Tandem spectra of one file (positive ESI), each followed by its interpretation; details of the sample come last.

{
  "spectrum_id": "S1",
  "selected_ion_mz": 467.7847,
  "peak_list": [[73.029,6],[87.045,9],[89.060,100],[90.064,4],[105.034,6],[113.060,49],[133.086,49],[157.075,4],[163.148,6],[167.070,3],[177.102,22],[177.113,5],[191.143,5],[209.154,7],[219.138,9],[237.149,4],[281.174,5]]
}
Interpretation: Low-mass fragments fit 113.060 C6H9O2+, 89.060 C4H9O2+, 87.045 C4H7O2+, 73.029 C3H5O2+. Formula: undetermined. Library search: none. Observed at 10.8 min.

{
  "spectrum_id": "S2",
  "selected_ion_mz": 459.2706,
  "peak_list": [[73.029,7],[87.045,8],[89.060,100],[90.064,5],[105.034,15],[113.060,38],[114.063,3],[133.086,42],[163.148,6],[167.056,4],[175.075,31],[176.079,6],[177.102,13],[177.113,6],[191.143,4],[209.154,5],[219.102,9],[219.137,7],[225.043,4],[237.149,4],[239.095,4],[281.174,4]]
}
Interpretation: Low-mass fragments fit 113.060 C6H9O2+, 89.060 C4H9O2+, 87.045 C4H7O2+, 73.029 C3H5O2+. Formula: undetermined. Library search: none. Observed at 10.8 min.

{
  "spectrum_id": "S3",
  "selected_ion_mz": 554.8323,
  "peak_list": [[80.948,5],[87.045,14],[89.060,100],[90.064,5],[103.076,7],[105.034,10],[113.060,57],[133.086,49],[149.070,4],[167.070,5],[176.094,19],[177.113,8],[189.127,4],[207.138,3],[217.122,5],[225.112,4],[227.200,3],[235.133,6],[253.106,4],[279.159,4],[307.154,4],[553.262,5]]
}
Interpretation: Low-mass fragments fit 113.060 C6H9O2+, 103.076 C5H11O2+, 89.060 C4H9O2+, 87.045 C4H7O2+. Formula: undetermined. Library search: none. Observed at 10.8 min.

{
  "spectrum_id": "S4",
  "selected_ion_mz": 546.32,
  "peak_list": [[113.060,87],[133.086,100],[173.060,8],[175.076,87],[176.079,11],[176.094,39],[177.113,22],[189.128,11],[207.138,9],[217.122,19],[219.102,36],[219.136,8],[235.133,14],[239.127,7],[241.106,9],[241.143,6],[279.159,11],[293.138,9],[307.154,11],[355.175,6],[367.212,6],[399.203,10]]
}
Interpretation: Low-mass fragments fit 113.060 C6H9O2+. Formula: undetermined. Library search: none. Observed at 10.8 min.

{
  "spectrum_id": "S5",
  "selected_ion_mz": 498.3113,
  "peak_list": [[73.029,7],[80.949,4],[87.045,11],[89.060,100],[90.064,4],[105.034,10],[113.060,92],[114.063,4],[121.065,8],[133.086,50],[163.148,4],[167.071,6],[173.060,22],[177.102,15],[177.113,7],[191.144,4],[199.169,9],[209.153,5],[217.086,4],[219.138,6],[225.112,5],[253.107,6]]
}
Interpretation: Low-mass fragments fit 121.065 C8H9O+, 113.060 C6H9O2+, 89.060 C4H9O2+, 87.045 C4H7O2+, 73.029 C3H5O2+. Formula: undetermined. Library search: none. Observed at 10.9 min.

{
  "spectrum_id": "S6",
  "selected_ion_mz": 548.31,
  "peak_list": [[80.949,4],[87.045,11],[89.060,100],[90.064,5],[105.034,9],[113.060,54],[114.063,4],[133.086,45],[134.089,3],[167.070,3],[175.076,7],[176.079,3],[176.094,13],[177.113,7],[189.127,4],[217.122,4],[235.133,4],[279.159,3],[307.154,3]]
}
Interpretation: Low-mass fragments fit 113.060 C6H9O2+, 89.060 C4H9O2+, 87.045 C4H7O2+. Formula: undetermined. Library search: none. Observed at 10.9 min.

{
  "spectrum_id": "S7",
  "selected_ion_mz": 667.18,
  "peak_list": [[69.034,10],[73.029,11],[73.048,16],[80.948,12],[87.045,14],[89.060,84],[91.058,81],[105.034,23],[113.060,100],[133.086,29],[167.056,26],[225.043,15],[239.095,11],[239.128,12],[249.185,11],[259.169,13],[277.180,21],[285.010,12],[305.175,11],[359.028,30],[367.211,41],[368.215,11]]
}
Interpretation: Low-mass fragments fit 113.060 C6H9O2+, 89.060 C4H9O2+, 87.045 C4H7O2+, 73.029 C3H5O2+, 69.034 C4H5O+. Formula: undetermined. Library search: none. Observed at 10.9 min.

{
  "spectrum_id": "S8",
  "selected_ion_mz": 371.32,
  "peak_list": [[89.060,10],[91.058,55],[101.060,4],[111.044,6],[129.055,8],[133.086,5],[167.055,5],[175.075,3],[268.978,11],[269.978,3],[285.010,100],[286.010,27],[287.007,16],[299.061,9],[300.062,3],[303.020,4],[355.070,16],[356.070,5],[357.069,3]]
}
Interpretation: Likely siloxane background ion. (p = 0.95). Observed at 10.9 min.

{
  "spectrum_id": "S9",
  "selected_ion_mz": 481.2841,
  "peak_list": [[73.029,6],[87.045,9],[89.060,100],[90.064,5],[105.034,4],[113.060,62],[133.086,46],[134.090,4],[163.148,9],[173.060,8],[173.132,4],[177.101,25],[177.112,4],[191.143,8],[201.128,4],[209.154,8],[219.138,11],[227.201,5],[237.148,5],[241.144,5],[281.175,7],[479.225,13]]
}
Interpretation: Low-mass fragments fit 163.148 C12H19+, 113.060 C6H9O2+, 89.060 C4H9O2+, 87.045 C4H7O2+, 73.029 C3H5O2+. Formula: undetermined. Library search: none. Observed at 10.9 min.

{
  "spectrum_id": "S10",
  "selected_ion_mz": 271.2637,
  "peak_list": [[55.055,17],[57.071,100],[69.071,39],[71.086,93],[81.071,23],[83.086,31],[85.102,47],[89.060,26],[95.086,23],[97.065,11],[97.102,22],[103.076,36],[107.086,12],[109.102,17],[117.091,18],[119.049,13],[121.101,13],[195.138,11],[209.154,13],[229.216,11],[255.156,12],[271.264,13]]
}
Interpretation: Low-mass fragments fit 117.091 C6H13O2+, 103.076 C5H11O2+, 97.102 C7H13+, 89.060 C4H9O2+, 85.102 C6H13+, 83.086 C6H11+, 71.086 C5H11+, 69.071 C5H9+. Formula: undetermined. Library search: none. Observed at 10.9 min.

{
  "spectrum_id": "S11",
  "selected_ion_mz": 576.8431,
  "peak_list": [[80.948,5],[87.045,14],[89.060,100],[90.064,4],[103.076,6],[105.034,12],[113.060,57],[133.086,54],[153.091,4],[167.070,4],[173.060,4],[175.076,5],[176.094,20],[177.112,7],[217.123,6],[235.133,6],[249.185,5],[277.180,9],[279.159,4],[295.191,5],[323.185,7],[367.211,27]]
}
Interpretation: Low-mass fragments fit 113.060 C6H9O2+, 103.076 C5H11O2+, 89.060 C4H9O2+, 87.045 C4H7O2+. Formula: undetermined. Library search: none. Observed at 10.9 min.

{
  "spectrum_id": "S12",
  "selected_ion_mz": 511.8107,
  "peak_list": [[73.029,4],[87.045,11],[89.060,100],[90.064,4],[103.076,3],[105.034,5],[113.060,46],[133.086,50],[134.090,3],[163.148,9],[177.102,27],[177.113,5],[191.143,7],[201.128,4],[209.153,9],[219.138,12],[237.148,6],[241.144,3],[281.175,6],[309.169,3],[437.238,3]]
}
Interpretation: Low-mass fragments fit 113.060 C6H9O2+, 89.060 C4H9O2+, 87.045 C4H7O2+. Formula: undetermined. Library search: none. Observed at 10.9 min.

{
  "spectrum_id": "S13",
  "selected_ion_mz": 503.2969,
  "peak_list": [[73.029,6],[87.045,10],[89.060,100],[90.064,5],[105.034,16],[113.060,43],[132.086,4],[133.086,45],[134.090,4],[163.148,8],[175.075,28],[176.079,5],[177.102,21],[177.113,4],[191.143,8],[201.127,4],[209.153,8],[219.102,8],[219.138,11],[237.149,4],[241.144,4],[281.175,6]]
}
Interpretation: Low-mass fragments fit 163.148 C12H19+, 113.060 C6H9O2+, 89.060 C4H9O2+, 87.045 C4H7O2+, 73.029 C3H5O2+. Formula: undetermined. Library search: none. Observed at 10.9 min.

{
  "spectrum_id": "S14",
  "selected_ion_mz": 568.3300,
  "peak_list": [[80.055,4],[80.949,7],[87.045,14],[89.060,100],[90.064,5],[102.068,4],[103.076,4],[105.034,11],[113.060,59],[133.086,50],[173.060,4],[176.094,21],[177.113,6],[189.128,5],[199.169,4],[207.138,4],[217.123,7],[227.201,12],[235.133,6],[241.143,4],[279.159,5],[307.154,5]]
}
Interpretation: Low-mass fragments fit 113.060 C6H9O2+, 89.060 C4H9O2+, 87.045 C4H7O2+. Formula: undetermined. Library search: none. Observed at 10.9 min.

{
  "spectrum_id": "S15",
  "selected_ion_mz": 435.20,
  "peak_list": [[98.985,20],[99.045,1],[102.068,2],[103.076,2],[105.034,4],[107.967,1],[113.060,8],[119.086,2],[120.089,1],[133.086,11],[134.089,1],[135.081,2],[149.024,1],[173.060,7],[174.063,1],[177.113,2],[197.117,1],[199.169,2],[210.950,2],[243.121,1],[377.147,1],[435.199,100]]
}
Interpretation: Low-mass fragments fit 135.081 C9H11O+, 119.086 C9H11+, 113.060 C6H9O2+, 103.076 C5H11O2+. Formula: undetermined. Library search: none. Observed at 10.9 min.

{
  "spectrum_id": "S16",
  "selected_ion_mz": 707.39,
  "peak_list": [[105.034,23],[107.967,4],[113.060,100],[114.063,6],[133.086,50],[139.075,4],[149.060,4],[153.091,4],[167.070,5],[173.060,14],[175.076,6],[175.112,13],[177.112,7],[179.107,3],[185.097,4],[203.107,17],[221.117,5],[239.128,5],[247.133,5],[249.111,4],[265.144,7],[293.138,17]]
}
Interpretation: Low-mass fragments fit 113.060 C6H9O2+. Formula: undetermined. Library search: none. Observed at 10.9 min.

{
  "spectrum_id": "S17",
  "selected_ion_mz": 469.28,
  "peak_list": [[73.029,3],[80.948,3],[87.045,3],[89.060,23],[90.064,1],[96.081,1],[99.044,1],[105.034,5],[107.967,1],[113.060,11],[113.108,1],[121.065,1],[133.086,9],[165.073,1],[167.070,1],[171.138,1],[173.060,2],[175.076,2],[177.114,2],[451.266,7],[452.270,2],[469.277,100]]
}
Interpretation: Low-mass fragments fit 113.060 C6H9O2+, 89.060 C4H9O2+, 87.045 C4H7O2+, 73.029 C3H5O2+. Formula: undetermined. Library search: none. Observed at 11.0 min.

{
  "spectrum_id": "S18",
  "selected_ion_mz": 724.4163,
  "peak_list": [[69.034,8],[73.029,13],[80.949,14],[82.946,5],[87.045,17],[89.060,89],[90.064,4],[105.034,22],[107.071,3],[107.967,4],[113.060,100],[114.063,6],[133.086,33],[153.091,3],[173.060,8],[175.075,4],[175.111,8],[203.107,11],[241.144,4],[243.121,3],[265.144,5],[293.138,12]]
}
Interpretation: Low-mass fragments fit 113.060 C6H9O2+, 89.060 C4H9O2+, 87.045 C4H7O2+, 73.029 C3H5O2+, 69.034 C4H5O+. Formula: undetermined. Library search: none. Observed at 11.0 min.

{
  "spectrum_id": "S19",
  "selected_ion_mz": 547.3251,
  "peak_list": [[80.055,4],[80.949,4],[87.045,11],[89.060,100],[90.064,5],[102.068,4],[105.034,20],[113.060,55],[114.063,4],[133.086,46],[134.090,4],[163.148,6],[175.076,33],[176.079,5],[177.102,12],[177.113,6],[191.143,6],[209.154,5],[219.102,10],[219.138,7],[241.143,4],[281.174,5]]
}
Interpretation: Low-mass fragments fit 113.060 C6H9O2+, 89.060 C4H9O2+, 87.045 C4H7O2+. Formula: undetermined. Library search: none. Observed at 11.0 min.

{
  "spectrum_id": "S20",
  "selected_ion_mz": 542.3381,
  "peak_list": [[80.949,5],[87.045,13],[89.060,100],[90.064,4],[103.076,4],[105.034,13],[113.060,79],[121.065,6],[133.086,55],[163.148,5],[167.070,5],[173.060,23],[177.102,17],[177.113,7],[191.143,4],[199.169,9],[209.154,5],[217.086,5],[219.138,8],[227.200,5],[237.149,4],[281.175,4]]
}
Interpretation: Low-mass fragments fit 121.065 C8H9O+, 113.060 C6H9O2+, 89.060 C4H9O2+, 87.045 C4H7O2+. Formula: undetermined. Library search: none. Observed at 11.0 min.

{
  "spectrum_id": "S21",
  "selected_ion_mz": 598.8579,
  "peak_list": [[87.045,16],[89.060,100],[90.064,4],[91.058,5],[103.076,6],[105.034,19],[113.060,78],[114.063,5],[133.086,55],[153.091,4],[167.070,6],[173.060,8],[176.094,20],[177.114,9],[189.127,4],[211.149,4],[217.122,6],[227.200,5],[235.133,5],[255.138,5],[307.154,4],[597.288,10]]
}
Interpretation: Low-mass fragments fit 113.060 C6H9O2+, 103.076 C5H11O2+, 89.060 C4H9O2+, 87.045 C4H7O2+. Formula: undetermined. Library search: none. Observed at 11.0 min.

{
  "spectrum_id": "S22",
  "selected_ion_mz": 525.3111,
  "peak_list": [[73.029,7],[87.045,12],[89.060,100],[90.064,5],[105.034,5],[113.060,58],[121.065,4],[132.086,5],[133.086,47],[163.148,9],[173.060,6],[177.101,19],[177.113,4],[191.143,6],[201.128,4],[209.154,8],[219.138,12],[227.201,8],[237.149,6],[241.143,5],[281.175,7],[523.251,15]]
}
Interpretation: Low-mass fragments fit 163.148 C12H19+, 113.060 C6H9O2+, 89.060 C4H9O2+, 87.045 C4H7O2+, 73.029 C3H5O2+. Formula: undetermined. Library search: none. Observed at 11.0 min.

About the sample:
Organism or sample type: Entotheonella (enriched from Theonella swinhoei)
Mass spectrometer: Q Exactive
Data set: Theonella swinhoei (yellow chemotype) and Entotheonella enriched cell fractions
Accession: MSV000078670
